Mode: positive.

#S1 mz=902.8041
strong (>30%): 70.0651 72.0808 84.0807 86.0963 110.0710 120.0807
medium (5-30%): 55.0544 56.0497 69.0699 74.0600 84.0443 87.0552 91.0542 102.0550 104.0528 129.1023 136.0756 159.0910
Small ions: 159.0910 C10H11N2+, 136.0756 C8H10NO+, 129.1023 C6H13N2O+, 120.0807 C8H10N+, 110.0710 C5H8N3+, 102.0550 C4H8NO2+, 91.0542 C7H7+, 87.0552 C3H7N2O+, 86.0963 C5H12N+, 84.0807 C5H10N+, 84.0443 C4H6NO+, 74.0600 C3H8NO+, 72.0808 C4H10N+, 70.0651 C4H8N+, 69.0699 C5H9+, 56.0497 C3H6N+, 55.0544 C4H7+. Elutes at 5.2 min.

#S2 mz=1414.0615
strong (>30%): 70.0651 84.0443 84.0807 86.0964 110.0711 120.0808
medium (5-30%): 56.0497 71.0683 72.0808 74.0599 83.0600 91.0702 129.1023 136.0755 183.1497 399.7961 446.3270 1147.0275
Small ions: 136.0755 C8H10NO+, 129.1023 C6H13N2O+, 120.0808 C8H10N+, 110.0711 C5H8N3+, 86.0964 C5H12N+, 84.0807 C5H10N+, 84.0443 C4H6NO+, 83.0600 C4H7N2+, 74.0599 C3H8NO+, 72.0808 C4H10N+, 70.0651 C4H8N+, 56.0497 C3H6N+. Elutes at 5.2 min.

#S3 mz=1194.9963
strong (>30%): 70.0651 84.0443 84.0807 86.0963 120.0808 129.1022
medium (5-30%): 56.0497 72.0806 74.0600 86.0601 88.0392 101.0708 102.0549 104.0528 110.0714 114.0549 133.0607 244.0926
Small ions: 129.1022 C6H13N2O+, 120.0808 C8H10N+, 114.0549 C5H8NO2+, 110.0714 C5H8N3+, 102.0549 C4H8NO2+, 101.0708 C4H9N2O+, 88.0392 C3H6NO2+, 86.0963 C5H12N+, 86.0601 C4H8NO+, 84.0807 C5H10N+, 84.0443 C4H6NO+, 74.0600 C3H8NO+, 72.0806 C4H10N+, 70.0651 C4H8N+, 56.0497 C3H6N+. Elutes at 5.2 min.

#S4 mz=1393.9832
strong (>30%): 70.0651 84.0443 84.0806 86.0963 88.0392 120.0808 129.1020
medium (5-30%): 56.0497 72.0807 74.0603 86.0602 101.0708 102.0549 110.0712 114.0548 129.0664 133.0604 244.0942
Small ions: 129.1020 C6H13N2O+, 120.0808 C8H10N+, 114.0548 C5H8NO2+, 110.0712 C5H8N3+, 102.0549 C4H8NO2+, 101.0708 C4H9N2O+, 88.0392 C3H6NO2+, 86.0963 C5H12N+, 86.0602 C4H8NO+, 84.0806 C5H10N+, 84.0443 C4H6NO+, 74.0603 C3H8NO+, 72.0807 C4H10N+, 70.0651 C4H8N+, 56.0497 C3H6N+. Elutes at 5.2 min.

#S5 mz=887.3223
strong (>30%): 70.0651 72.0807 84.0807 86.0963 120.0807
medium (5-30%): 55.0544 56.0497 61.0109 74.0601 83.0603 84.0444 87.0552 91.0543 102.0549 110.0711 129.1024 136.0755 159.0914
Small ions: 159.0914 C10H11N2+, 136.0755 C8H10NO+, 129.1024 C6H13N2O+, 120.0807 C8H10N+, 110.0711 C5H8N3+, 102.0549 C4H8NO2+, 91.0543 C7H7+, 87.0552 C3H7N2O+, 86.0963 C5H12N+, 84.0807 C5H10N+, 84.0444 C4H6NO+, 83.0603 C4H7N2+, 74.0601 C3H8NO+, 72.0807 C4H10N+, 70.0651 C4H8N+, 56.0497 C3H6N+, 55.0544 C4H7+. Elutes at 5.2 min.

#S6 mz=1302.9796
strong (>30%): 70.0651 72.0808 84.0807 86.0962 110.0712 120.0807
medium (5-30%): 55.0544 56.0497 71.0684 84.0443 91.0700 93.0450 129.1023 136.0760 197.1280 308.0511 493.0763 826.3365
Small ions: 136.0760 C8H10NO+, 129.1023 C6H13N2O+, 120.0807 C8H10N+, 110.0712 C5H8N3+, 93.0450 C5H5N2+, 86.0962 C5H12N+, 84.0807 C5H10N+, 84.0443 C4H6NO+, 72.0808 C4H10N+, 70.0651 C4H8N+, 56.0497 C3H6N+, 55.0544 C4H7+. Elutes at 5.2 min.

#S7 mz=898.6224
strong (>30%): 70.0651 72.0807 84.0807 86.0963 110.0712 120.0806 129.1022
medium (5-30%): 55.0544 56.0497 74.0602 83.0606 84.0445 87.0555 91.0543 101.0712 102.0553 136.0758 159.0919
Small ions: 159.0919 C10H11N2+, 136.0758 C8H10NO+, 129.1022 C6H13N2O+, 120.0806 C8H10N+, 110.0712 C5H8N3+, 102.0553 C4H8NO2+, 101.0712 C4H9N2O+, 91.0543 C7H7+, 87.0555 C3H7N2O+, 86.0963 C5H12N+, 84.0807 C5H10N+, 84.0445 C4H6NO+, 83.0606 C4H7N2+, 74.0602 C3H8NO+, 72.0807 C4H10N+, 70.0651 C4H8N+, 56.0497 C3H6N+, 55.0544 C4H7+. Elutes at 5.2 min.

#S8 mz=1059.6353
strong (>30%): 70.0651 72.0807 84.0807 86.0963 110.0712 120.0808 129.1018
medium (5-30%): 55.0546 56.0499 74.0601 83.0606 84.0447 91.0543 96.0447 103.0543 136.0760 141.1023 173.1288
Small ions: 173.1288 C8H17N2O2+, 141.1023 C7H13N2O+, 136.0760 C8H10NO+, 129.1018 C6H13N2O+, 120.0808 C8H10N+, 110.0712 C5H8N3+, 103.0543 C8H7+, 96.0447 C5H6NO+, 91.0543 C7H7+, 86.0963 C5H12N+, 84.0807 C5H10N+, 84.0447 C4H6NO+, 83.0606 C4H7N2+, 74.0601 C3H8NO+, 72.0807 C4H10N+, 70.0651 C4H8N+, 56.0499 C3H6N+, 55.0546 C4H7+. Elutes at 5.2 min.

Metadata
Species: Mus musculus
Acquired on: Q Exactive
Study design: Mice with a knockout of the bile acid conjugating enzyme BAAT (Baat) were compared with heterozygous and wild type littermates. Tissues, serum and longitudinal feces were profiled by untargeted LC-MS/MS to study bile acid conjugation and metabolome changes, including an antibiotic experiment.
Material: ileum
Extract: 70% methanol
Data set: BAAT knockout mouse metabolome
Repository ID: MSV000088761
